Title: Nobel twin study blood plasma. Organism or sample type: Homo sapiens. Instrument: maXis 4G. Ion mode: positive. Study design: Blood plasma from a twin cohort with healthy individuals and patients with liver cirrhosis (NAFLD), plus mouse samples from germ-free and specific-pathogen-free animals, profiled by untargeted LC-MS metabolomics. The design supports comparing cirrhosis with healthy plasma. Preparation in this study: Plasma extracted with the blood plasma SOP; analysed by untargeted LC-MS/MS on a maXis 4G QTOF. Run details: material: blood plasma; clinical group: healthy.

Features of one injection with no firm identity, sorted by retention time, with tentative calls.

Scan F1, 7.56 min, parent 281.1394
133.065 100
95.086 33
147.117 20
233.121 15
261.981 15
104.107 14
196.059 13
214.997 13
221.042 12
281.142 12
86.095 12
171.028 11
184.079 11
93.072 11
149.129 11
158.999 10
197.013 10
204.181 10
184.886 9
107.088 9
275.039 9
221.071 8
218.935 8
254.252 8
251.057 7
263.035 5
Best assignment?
No confident match or formula.

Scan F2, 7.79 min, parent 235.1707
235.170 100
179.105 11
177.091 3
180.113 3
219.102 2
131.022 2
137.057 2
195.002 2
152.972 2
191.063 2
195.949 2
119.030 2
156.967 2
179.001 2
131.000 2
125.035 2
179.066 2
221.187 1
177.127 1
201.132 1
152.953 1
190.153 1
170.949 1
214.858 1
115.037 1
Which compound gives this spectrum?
Composition C15H23O2+; not identified further. This scan alone may not settle the call.

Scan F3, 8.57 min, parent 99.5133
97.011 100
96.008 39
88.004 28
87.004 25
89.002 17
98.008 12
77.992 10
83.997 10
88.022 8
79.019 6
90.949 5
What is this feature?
Not annotated.

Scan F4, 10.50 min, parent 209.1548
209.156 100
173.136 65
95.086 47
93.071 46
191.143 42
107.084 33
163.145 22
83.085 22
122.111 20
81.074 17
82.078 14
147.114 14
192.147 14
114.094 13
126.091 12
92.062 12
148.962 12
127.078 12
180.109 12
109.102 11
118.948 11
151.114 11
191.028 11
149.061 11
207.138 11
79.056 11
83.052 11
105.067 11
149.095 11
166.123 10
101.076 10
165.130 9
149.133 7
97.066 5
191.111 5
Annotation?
Mass differences fit C2H4O2 to 149.133.

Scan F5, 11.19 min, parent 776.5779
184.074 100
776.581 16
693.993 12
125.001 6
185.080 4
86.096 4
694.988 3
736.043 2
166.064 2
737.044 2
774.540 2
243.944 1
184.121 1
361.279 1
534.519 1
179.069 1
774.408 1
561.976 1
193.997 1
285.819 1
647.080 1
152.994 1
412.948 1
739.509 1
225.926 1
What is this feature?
Ion C42H83NO9P+, likely [M+H]+ of C42H82NO9P; structure open. This scan alone may not settle the call. (p = 0.79).
Peaks: 184.074: C5H15NO4P+; 776.581: C42H83NO9P+ precursor

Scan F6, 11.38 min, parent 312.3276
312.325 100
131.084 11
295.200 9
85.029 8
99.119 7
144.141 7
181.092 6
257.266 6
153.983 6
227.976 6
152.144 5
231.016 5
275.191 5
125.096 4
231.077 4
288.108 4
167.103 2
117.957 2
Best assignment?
Unknown.

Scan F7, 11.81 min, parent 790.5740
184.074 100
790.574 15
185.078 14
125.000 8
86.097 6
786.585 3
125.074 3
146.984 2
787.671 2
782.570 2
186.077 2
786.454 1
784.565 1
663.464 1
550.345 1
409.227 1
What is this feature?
Likely the lipid PC O-38:7 (C46H80NO7P, [M+H]+). (p = 0.90).
Peaks: 86.097: C5H12N+; 125.000: C2H6O4P+; 184.074: C5H15NO4P+; 790.574: C46H81NO7P+ precursor

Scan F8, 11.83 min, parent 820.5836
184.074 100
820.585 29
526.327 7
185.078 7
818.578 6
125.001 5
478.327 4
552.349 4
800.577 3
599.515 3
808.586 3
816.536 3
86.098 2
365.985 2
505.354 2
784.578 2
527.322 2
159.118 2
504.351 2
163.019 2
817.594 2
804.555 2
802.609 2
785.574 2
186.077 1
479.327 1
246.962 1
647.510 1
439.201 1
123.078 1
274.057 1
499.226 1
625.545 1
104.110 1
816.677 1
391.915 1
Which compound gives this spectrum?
Composition C47H83NO8P+; not identified further.
